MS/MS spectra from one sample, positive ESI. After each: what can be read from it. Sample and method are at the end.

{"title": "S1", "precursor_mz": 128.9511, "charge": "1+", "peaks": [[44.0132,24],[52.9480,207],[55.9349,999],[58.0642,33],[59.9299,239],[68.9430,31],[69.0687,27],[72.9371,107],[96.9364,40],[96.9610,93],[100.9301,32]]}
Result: Reads as inorganic or metal-containing ion. Confidence 0.80.

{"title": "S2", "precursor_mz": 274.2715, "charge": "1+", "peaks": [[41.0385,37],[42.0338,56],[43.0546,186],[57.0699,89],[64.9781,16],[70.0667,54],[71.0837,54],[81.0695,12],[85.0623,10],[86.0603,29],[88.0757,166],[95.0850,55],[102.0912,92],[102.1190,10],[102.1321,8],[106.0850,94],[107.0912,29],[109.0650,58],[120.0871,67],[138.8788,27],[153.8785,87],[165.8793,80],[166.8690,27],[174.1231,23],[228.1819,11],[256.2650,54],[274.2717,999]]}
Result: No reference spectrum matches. No formula scored well. By mass alone: 106.0850 C4H12NO2+, 57.0699 C4H9+, 43.0546 C3H7+, 42.0338 C2H4N+, 41.0385 C3H5+.

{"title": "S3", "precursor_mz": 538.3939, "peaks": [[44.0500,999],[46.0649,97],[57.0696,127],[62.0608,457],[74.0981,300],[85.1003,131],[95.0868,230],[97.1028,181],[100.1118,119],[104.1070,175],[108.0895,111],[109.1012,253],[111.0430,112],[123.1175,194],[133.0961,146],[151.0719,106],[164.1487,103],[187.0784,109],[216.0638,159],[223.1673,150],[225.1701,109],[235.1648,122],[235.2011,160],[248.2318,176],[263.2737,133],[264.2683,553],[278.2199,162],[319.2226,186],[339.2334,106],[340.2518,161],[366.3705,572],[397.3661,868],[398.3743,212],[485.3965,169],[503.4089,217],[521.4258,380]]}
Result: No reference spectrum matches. No formula scored well. By mass alone: 133.0961 C5H13N2O2+, 123.1175 C9H15+, 109.1012 C8H13+, 104.1070 C5H14NO+, 100.1118 C6H14N+, 85.1003 C6H13+, 62.0608 C2H8NO+, 57.0696 C4H9+, 46.0649 C2H8N+, 44.0500 C2H6N+. Often a marker: 104.1070 (choline); isomers are possible.

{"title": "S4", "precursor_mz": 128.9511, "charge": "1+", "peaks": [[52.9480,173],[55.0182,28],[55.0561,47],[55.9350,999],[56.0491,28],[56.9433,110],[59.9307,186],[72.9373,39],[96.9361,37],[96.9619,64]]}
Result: Reads as inorganic or metal-containing ion. Confidence 0.80.

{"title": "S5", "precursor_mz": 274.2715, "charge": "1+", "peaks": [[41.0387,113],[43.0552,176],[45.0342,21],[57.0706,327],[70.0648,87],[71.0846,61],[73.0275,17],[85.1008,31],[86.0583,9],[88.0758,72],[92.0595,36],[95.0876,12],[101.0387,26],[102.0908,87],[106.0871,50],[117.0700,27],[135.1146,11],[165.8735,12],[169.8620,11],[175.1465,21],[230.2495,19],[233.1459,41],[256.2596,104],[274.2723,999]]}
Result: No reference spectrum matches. No formula scored well. Neutral losses: H2O to 256.2596. By mass alone: 73.0275 C3H5O2+, 71.0846 C5H11+, 70.0648 C4H8N+, 57.0706 C4H9+, 45.0342 C2H5O+, 43.0552 C3H7+, 41.0387 C3H5+. Often a marker: 70.0648 (proline immonium); isomers are possible.

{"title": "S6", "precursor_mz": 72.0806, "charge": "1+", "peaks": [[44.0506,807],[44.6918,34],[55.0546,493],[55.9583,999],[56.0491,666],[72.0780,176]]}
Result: C4H10N+; most likely C4H9N as [M+H]+. No structure assigned. Likely class: Organonitrogen compounds. Confidence 0.94.
Assigned peaks: 56.0491 = C3H6N+ (CH4 lost); 55.0546 = C4H7+ (NH3 lost); 44.0506 = C2H6N+ (C2H4 lost)
Structure candidates for C4H9N [M+H]+, most likely first: Pyrrolidine, C1CCNC1 (0.30); 3-Buten-1-amine, C=CCCN (0.05); other (0.65)

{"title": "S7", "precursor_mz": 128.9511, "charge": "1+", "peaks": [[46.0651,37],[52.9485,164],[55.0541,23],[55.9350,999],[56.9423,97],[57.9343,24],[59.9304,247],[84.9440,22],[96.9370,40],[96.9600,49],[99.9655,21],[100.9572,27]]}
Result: Reads as inorganic or metal-containing ion. Confidence 0.80.

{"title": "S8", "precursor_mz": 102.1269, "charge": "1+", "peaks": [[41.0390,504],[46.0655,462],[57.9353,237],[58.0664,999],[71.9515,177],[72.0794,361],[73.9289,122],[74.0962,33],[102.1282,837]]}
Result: Ion formula C6H16N+; adduct and structure open. A better scan would help confirm this.

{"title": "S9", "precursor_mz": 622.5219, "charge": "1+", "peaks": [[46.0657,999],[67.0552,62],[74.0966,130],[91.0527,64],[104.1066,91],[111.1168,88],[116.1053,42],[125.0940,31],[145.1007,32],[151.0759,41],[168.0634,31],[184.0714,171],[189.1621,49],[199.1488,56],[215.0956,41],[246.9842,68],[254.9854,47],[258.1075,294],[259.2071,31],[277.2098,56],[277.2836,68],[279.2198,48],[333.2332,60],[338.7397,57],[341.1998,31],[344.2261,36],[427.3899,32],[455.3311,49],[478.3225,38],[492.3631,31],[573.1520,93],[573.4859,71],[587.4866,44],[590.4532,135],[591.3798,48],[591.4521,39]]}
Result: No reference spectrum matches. No formula scored well. By mass alone: 111.1168 C8H15+, 104.1066 C5H14NO+, 74.0966 C4H12N+, 67.0552 C5H7+, 46.0657 C2H8N+.

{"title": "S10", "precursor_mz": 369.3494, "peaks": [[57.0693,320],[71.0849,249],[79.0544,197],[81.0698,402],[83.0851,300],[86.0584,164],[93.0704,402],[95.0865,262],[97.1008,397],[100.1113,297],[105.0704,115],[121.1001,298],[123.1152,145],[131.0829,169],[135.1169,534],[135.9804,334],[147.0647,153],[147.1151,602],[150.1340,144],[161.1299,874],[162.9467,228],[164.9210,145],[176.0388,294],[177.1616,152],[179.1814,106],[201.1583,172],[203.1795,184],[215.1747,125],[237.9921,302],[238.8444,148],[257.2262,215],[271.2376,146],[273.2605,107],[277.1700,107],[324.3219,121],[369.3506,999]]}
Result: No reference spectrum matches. No formula scored well. By mass alone: 135.1169 C10H15+, 105.0704 C8H9+, 100.1113 C6H14N+, 97.1008 C7H13+, 95.0865 C7H11+, 93.0704 C7H9+, 83.0851 C6H11+, 81.0698 C6H9+, 79.0544 C6H7+, 71.0849 C5H11+, 57.0693 C4H9+.

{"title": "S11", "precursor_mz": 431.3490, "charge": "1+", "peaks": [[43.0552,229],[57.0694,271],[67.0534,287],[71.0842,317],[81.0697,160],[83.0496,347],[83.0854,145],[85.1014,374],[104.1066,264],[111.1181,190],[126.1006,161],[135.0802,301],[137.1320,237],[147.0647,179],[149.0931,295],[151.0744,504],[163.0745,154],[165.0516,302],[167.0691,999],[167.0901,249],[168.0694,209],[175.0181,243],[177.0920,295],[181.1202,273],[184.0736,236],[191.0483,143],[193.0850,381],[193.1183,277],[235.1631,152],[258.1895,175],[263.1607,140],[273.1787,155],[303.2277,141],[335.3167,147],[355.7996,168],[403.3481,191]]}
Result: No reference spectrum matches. Ranked ion formulas (unconfirmed): C23H47N2O5+, score 0.52. If right, neutral C23H46N2O5, [M+H]+. Under C23H47N2O5+: fragments: 303.2277 C15H31N2O4+, 273.1787 C13H25N2O4+, 263.1607 C11H23N2O5+, 193.1183 C7H17N2O4+, 193.0850 C11H13O3+, 177.0920 C11H13O2+, 167.0901 C6H15O5+, 167.0691 C9H11O3+, 165.0516 C4H9N2O5+, 163.0745 C10H11O2+, 151.0744 C9H11O2+, 147.0647 C6H11O4+, 137.1320 C10H17+, 135.0802 C9H11O+, 104.1066 C5H14NO+, 85.1014 C6H13+, 83.0854 C6H11+, 83.0496 C5H7O+, 81.0697 C6H9+, 71.0842 C5H11+, 67.0534 C5H7+, 57.0694 C4H9+, 43.0552 C3H7+.

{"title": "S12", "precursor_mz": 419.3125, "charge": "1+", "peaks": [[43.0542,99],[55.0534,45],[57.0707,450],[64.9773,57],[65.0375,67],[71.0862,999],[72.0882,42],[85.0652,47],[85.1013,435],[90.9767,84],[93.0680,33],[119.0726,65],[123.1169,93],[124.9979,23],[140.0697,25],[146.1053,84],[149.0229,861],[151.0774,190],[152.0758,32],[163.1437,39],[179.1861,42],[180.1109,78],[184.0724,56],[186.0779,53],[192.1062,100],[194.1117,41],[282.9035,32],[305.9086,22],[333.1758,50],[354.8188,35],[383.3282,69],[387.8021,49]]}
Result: [M+H]+ of C26H42O4; a weak lead is Diisononyl phthalate, CC(C)CCCCCCOC(=O)c1ccccc1C(=O)OCCCCCCC(C)C or something close to it. Likely class: Benzene and substituted derivatives. A better scan would help confirm this. Confidence 0.52.
Assigned peaks: 149.0229 = C8H5O3+; 123.1169 = C9H15+; 85.1013 = C6H13+; 85.0652 = C5H9O+; 71.0862 = C5H11+; 65.0375 = C5H5+; 57.0707 = C4H9+; 55.0534 = C4H7+; 43.0542 = C3H7+
Structure candidates for C26H42O4 [M+H]+, most likely first: Diisononyl phthalate, CC(C)CCCCCCOC(=O)c1ccccc1C(=O)OCCCCCCC(C)C (0.52); Bis(3,5,5-trimethylhexyl) phthalate, CC(CCOC(=O)c1ccccc1C(=O)OCCC(C)CC(C)(C)C)CC(C)(C)C (0.05); bis(2,4-dimethylheptyl) benzene-1,2-dicarboxylate, CCCC(C)CC(C)COC(=O)c1ccccc1C(=O)OCC(C)CC(C)CCC (0.03); other (0.40)

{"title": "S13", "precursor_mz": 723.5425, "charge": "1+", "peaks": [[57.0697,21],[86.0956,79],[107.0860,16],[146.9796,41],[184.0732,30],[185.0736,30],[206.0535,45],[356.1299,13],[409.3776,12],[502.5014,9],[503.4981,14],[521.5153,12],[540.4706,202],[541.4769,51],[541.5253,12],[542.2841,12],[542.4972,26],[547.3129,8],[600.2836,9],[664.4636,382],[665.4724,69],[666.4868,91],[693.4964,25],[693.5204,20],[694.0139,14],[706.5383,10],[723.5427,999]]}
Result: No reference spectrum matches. No formula scored well. By mass alone: 86.0956 C5H12N+, 57.0697 C4H9+.

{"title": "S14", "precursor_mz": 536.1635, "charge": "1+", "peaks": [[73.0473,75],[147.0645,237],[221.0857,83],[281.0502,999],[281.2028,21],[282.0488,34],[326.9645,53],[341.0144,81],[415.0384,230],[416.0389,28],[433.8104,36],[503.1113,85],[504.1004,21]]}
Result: Reads as siloxane background ion. Confidence 0.95.

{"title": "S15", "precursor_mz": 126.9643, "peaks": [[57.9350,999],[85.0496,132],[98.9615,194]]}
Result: Reads as inorganic or metal-containing ion. Confidence 0.80.

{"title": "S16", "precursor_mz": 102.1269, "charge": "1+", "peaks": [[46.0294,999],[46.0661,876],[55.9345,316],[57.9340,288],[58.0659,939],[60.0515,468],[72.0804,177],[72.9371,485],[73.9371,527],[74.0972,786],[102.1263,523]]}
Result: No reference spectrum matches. No formula scored well. By mass alone: 74.0972 C4H12N+, 72.0804 C4H10N+, 58.0659 C3H8N+, 46.0661 C2H8N+.

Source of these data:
Sample origin: Homo sapiens
Acquired on: 6545 Q-TOF LC/MS
Title: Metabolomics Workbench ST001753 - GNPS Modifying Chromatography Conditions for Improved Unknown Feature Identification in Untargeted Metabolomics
